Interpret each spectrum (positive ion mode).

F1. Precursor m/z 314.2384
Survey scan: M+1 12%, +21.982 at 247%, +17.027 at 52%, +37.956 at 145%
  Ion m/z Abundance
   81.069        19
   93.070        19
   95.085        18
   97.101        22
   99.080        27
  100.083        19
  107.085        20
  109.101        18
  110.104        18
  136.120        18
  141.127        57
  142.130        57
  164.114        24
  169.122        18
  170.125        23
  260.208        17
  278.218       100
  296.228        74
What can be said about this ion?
Tentative composition C18H33O4+. What was isolated is the M+1 isotope of that ion. RT 82 s. Collision energy 27.

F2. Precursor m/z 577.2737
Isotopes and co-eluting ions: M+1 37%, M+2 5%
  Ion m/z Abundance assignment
   81.069        10   C6H9+
   93.069        11   C7H9+
   95.085        15  C7H11+
   98.983        12  H4O4P+
  107.085        13  C8H11+
  109.101        14  C8H13+
  121.100        18  C9H13+
  133.085        16 C6H13O3+
  135.116        12 C10H15+
  147.116        10 C11H15+
  149.131        19 C11H17+
  155.009       100 C3H8O5P+
  161.131        10 C12H17+
  163.147        16 C12H19+
  173.131        11 C13H17+
  243.209        27 C18H27+
  261.220        76 C18H29O+
  335.256        79 C21H35O3+
Best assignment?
Tentative composition C27H46O11P+. RT 83 s. Collision energy 27.

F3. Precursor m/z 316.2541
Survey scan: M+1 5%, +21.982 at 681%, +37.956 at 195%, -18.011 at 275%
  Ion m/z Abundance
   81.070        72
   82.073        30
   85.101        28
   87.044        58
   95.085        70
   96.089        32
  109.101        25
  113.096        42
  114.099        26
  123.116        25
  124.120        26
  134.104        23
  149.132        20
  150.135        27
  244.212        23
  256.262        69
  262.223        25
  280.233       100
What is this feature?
Tentative composition C18H35O4+. What was isolated is the M+1 isotope of that ion. RT 82 s. Collision energy 27.

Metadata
Sample origin: Helicoverpa armigera
Mass spectrometer: Thermo Fusion Tribrid Orbitrap
Material: whole larvae
Medium: artificial diet
Method: positive mode
Time: early response (0.5-6 h)
Treatment: artificial diet (control)
Sample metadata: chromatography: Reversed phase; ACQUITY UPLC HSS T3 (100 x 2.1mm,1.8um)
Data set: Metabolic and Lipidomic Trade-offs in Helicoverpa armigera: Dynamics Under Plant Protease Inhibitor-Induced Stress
